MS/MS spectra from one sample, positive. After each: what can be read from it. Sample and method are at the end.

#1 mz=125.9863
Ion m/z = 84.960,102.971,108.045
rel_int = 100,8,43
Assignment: Reads as calcium adduct ion (CaC3H4NO2+). It comes off at 0.3 min.

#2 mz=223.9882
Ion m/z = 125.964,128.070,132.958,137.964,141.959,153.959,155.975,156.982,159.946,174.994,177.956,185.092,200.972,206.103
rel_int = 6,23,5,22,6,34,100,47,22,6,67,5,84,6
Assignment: Reads as inorganic or metal-containing ion. It comes off at 0.2 min.

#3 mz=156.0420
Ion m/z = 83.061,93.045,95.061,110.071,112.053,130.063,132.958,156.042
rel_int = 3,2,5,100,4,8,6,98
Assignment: No annotation. It comes off at 0.3 min.

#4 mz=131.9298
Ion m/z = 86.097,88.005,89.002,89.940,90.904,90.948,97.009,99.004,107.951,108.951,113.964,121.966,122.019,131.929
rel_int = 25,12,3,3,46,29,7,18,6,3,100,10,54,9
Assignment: Reads as iron adduct ion (FeC2H3NCl+). It comes off at 0.2 min.

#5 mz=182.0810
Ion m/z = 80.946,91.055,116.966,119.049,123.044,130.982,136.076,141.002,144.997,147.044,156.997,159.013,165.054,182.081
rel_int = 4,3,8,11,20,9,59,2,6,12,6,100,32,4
label = -,-,-,C8H7O+ loss of CH5NO2,C7H7O2+ loss of C2H5NO,-,C8H10NO+ tyrosine immonium,-,-,C9H7O2+ loss of H2O + NH3,-,-,C9H9O3+ loss of NH3,C9H12NO3+ precursor
Assignment: Likely Tyrosine, NC(Cc1ccc(O)cc1)C(=O)O (C9H11NO3, [M+H]+). It comes off at 0.3 min.
Structure candidates for C9H11NO3 [M+H]+, most likely first: 0.87 Tyrosine, NC(Cc1ccc(O)cc1)C(=O)O; 0.13 other

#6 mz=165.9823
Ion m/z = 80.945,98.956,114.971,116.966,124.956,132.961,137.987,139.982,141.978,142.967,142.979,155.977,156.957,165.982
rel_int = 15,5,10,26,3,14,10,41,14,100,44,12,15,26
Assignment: Reads as inorganic or metal-containing ion. It comes off at 0.2 min.

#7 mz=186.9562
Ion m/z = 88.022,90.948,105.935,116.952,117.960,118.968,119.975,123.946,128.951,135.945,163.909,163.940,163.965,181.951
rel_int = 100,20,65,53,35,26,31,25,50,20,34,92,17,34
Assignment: Reads as inorganic or metal-containing ion. It comes off at 0.2 min.

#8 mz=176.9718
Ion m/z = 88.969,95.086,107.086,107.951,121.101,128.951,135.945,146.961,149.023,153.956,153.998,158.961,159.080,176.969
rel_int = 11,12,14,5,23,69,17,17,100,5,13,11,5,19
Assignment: Reads as inorganic or metal-containing ion. It comes off at 0.2 min.

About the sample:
Organism or sample type: Streptomyces albus
Mass spectrometer: Q Exactive
Preparation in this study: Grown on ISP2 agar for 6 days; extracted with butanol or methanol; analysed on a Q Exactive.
Strain: ATCC 21838
Medium: ISP2 agar
Time: 6 days
Dataset: Streptomyces albus ATCC 21838
Accession: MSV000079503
